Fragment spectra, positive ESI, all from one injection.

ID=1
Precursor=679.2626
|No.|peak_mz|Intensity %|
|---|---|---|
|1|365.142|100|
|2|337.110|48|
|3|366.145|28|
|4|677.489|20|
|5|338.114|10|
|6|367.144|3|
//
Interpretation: Ranked ion formulas (unconfirmed): C33H43O15+ (84% of fragment height). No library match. Retention time: 7.7 min.

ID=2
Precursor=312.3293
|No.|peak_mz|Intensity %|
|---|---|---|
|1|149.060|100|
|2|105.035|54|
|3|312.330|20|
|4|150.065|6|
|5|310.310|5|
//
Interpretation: Ion formula C20H42NO+; adduct and structure open. A better scan would help confirm this. Some main peaks are unassigned, so the spectrum may be mixed. Retention time: 8.9 min.

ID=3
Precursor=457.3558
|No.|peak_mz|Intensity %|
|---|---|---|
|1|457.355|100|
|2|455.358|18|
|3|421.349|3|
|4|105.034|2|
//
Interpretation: Tentative composition C30H47O3+. What was isolated is the M+2 isotope of that ion. Retention time: 8.0 min.

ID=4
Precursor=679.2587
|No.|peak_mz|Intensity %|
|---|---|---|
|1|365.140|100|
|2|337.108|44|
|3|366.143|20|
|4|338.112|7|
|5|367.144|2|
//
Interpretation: Ranked ion formulas (unconfirmed): C33H43O15+ (96% of fragment height); C31H44NaO15+ (96% of fragment height). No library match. Retention time: 8.2 min.

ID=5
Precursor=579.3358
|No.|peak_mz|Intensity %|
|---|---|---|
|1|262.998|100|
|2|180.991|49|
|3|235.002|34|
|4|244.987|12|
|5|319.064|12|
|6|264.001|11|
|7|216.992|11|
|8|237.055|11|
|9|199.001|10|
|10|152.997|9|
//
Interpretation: Tentative composition C28H52O10P+. A better scan would help confirm this. Retention time: 8.2 min.

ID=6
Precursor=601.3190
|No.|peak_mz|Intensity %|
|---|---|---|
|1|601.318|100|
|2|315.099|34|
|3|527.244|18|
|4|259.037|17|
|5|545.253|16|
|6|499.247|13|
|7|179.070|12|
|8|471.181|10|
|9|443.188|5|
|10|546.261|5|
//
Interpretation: Precursor loses C4H8 to 545.253. Ion C28H51NaO10P+, likely [M+Na]+ of C28H51O10P; structure open. A better scan would help confirm this. Retention time: 8.2 min.

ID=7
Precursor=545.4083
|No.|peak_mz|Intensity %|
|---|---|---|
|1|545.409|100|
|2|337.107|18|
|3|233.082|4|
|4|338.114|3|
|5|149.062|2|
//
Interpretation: Tentative composition C28H58NaO8+. This ion alone may not settle the call. Retention time: 8.0 min.

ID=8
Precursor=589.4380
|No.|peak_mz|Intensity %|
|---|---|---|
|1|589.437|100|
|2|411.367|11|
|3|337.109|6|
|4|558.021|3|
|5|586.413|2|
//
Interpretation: Tentative composition C30H62NaO9+. This ion alone may not settle the call. Retention time: 8.1 min.

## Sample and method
Source: Homo sapiens
Mass spectrometer: maXis
Preparation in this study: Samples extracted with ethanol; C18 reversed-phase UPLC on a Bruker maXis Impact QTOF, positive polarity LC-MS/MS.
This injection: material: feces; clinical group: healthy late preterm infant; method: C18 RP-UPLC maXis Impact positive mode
